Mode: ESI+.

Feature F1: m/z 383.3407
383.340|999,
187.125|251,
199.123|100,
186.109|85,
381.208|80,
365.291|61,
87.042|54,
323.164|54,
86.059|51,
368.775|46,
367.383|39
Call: Tentative composition C26H43N2+. This scan alone may not settle the call. tR 587 s.

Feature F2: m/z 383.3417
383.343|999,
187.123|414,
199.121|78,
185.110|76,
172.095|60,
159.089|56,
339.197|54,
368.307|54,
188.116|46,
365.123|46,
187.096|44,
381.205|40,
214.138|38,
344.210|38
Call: Tentative formulas, best first: C26H43N2+ 0.19. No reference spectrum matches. tR 589 s.

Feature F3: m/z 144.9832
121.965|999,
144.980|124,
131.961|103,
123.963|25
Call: Tentative composition C5H2N2NaS+. This scan alone may not settle the call. Some main peaks are unassigned, so the spectrum may be mixed. tR 591 s.

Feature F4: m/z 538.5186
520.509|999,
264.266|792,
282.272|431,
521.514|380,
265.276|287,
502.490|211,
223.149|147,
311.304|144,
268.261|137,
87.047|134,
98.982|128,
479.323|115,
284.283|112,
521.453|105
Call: Likely the lipid Cer 34:1;O2 (C34H67NO3, [M+H]+). (p = 0.72). tR 592 s.
Peaks:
264.266 C18H34N+
268.261 C17H34NO+
520.509 C34H66NO2+ (H2O lost)

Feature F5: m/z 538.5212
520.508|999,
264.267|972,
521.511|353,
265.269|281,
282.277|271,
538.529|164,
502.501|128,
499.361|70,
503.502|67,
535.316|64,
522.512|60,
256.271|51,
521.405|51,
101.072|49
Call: A weak lead: Cer 34:1;O2, C34H67NO3, [M+H]+. This scan alone may not settle the call. (p = 0.65). tR 593 s.
Peaks:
264.267 C18H34N+
282.277 C18H36NO+
520.508 C34H66NO2+ (H2O lost)

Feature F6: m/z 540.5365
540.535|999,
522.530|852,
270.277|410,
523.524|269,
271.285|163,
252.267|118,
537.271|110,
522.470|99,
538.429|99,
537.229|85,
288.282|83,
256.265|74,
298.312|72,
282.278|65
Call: Tentative composition C34H70NO3+. tR 596 s.

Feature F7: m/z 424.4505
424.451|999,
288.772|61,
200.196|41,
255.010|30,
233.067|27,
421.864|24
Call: Tentative composition C28H58NO+. This scan alone may not settle the call. tR 597 s.

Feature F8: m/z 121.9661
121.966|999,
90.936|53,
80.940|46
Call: Likely inorganic or metal-containing ion. (p = 0.80). tR 599 s.

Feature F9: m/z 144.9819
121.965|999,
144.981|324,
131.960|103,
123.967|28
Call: Likely inorganic or metal-containing ion. (p = 0.80). tR 606 s.

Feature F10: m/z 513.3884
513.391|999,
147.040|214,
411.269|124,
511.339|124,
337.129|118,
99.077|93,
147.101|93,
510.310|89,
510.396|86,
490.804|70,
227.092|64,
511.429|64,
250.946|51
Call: Tentative composition C33H53O4+. This scan alone may not settle the call. tR 606 s.

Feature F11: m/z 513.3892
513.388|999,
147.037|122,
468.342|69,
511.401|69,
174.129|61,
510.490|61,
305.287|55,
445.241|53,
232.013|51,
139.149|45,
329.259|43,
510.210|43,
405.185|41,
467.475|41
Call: Tentative composition C33H53O4+. This scan alone may not settle the call. tR 607 s.

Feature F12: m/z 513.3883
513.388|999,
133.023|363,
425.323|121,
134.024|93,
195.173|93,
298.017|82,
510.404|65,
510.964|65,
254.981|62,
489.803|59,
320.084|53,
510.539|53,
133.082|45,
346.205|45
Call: Tentative composition C33H53O4+. This scan alone may not settle the call. tR 609 s.

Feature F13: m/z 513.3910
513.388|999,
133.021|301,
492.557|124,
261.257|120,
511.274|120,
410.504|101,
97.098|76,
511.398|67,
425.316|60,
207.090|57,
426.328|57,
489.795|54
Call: Tentative composition C33H53O4+. This scan alone may not settle the call. tR 610 s.

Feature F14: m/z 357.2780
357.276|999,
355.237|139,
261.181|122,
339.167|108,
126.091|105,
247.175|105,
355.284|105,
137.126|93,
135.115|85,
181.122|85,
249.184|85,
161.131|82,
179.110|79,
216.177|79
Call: Tentative composition C24H37O2+. tR 612 s.

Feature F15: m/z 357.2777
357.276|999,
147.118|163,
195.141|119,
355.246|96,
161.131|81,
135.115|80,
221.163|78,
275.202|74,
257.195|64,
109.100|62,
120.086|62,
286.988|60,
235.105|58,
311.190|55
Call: The ion is C24H37O2+. tR 613 s.

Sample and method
Source: Homo sapiens
Acquired on: maXis
Study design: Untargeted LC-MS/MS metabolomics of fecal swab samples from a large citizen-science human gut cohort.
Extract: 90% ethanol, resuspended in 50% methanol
Clinical group: unhealthy (not otherwise specified)
Material: feces
Data set: AmericanGut3K dataset
